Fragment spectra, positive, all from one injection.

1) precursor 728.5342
83.050 19 C5H7O+
93.069 6 C7H9+
276.237 7
277.220 5
518.447 5
519.458 5
530.451 16
531.465 6
548.464 100 C34H62NO4+
549.473 31 C31H65O7+
550.477 6
566.484 9
710.518 16 C40H72NO9+ loss of H2O
711.531 9
Ion C40H74NO10+, likely [M+H]+ of C40H73NO10; structure open. Confidence 0.84. Elutes at 21.8 min.

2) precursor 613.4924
83.049 7 C5H7O+
109.104 9
135.115 7 C10H15+
159.117 9 C12H15+
213.165 6 C16H21+
259.216 13
261.220 12 C18H29O+
333.244 9 C21H33O3+
335.255 20 C21H35O3+
336.253 7
337.270 18 C21H37O3+
595.474 10 C39H63O4+ loss of H2O
611.390 8
613.483 100 C39H65O5+ precursor
Ion C39H65O5+, likely [M+H]+ of C39H64O5; structure open. A better scan would help confirm this. Confidence 0.78. Elutes at 22.3 min.

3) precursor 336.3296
67.052 47
69.070 66 C5H9+
81.070 78 C6H9+
83.085 42 C6H11+
93.069 28 C7H9+
95.086 100 C7H11+
97.103 64
100.077 35
109.102 58 C8H13+
111.115 26 C8H15+
114.091 25 C6H12NO+
121.100 23 C9H13+
123.115 47 C9H15+
135.117 28 C10H15+
A weak lead: FA 22:2 amide, C22H41NO, [M+H]+. Confidence 0.59. Elutes at 22.4 min.

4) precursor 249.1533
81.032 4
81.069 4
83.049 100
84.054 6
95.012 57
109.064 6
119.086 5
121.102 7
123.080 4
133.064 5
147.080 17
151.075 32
Unassigned. Elutes at 22.4 min.

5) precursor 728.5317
83.048 25 C5H7O+
93.069 16 C7H9+
151.075 10 C9H11O2+
181.122 8 C11H17O2+
259.201 7
276.232 9 C18H30NO+
277.218 9 C18H29O2+
518.458 9 C33H60NO3+
530.450 13
548.464 100 C34H62NO4+
549.470 46
550.472 8
710.513 24 C40H72NO9+ loss of H2O
711.516 15
Likely the lipid HexCer 34:3;O4 (C40H73NO10, [M+H]+). Confidence 0.71. Elutes at 21.8 min.

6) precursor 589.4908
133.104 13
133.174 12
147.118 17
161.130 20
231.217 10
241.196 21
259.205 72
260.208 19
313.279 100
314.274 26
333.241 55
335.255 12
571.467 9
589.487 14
Ion formula C37H65O5+; adduct and structure open. Elutes at 22.2 min.

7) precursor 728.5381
83.049 16 C5H7O+
93.071 10 C7H9+
151.077 6
276.232 8 C18H30NO+
277.216 6 C18H29O2+
294.243 6 C18H32NO2+
530.454 19 C34H60NO3+
531.460 7
548.468 100 C34H62NO4+
549.469 39
550.476 7
566.465 9 C30H64NO8+
710.515 25 C40H72NO9+ loss of H2O
711.523 8
Ion C40H74NO10+, likely [M+H]+ of C40H73NO10; structure open. Class: Sphingolipids. A better scan would help confirm this. Confidence 0.85. Elutes at 21.8 min.

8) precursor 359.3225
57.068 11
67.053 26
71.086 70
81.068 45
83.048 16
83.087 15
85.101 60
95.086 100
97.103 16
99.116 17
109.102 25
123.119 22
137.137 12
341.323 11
Small ions: 109.102 C8H13+, 99.116 C7H15+, 95.086 C7H11+, 85.101 C6H13+, 83.087 C6H11+, 71.086 C5H11+. Elutes at 21.9 min.

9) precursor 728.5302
83.050 15 C5H7O+
93.070 9 C7H9+
203.176 8
276.229 8 C18H30NO+
277.218 9 C18H29O2+
509.247 7
518.457 6 C33H60NO3+
530.453 16 C34H60NO3+
532.463 8
548.468 100 C34H62NO4+
549.467 42
566.481 9 C34H64NO5+
710.521 25 C40H72NO9+ loss of H2O
711.518 12
Ion C40H74NO10+, likely [M+H]+ of C40H73NO10; structure open. A better scan would help confirm this. Confidence 0.86. Elutes at 21.8 min.

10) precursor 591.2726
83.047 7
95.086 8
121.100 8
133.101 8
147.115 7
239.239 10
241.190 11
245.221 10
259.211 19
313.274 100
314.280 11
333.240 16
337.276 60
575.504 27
Small ions: 95.086 C7H11+. Elutes at 22.2 min.

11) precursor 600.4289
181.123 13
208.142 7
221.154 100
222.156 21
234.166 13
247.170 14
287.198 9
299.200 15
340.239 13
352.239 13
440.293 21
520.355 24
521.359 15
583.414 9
Unknown. Elutes at 22.3 min.

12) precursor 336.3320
67.054 44 C5H7+
69.069 66 C5H9+
81.070 72 C6H9+
83.085 69 C6H11+
95.085 100 C7H11+
97.102 49 C7H13+
107.084 29 C8H11+
109.102 59 C8H13+
121.103 17
123.115 32
135.120 15
137.133 18 C10H17+
147.115 19 C11H15+
149.133 22 C11H17+
Best ion formula, uncertain: C22H42NO+. Confidence 0.80. Elutes at 22.4 min.

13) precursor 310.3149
69.070 100 C5H9+
71.086 42 C5H11+
81.070 47 C6H9+
83.085 86 C6H11+
85.103 33
95.085 41 C7H11+
97.066 31 C6H9O+
97.102 85 C7H13+
100.075 49 C5H10NO+
109.100 33 C8H13+
111.081 35 C7H11O+
114.091 37 C6H12NO+
121.100 37 C9H13+
128.108 33
Best ion formula, uncertain: C20H40NO+. Confidence 0.83. Elutes at 22.0 min.

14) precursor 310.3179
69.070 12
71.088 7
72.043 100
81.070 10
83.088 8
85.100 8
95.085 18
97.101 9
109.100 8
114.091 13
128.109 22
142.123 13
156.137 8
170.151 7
Small ions: 97.101 C7H13+, 85.100 C6H13+, 81.070 C6H9+, 72.043 C3H6NO+, 69.070 C5H9+. Elutes at 22.2 min.

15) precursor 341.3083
57.069 14 C4H9+
67.055 15 C5H7+
69.069 22 C5H9+
71.085 95 C5H11+
81.068 48 C6H9+
83.085 20 C6H11+
85.100 100 C6H13+
86.102 15
89.059 21
95.087 57 C7H11+
97.101 37 C7H13+
99.117 16 C7H15+
109.103 21
341.304 68 C21H41O3+ precursor
Likely the lipid MG 18:0 (C21H42O4, [M+H-H2O]+). Confidence 0.71. Elutes at 21.9 min.

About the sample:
Listed for the study as a whole: Myoporeae, Eremophila, Bontia daphnoides, Myoporum
MS platform: micrOTOF-Q II
Material: leaf extract
Study: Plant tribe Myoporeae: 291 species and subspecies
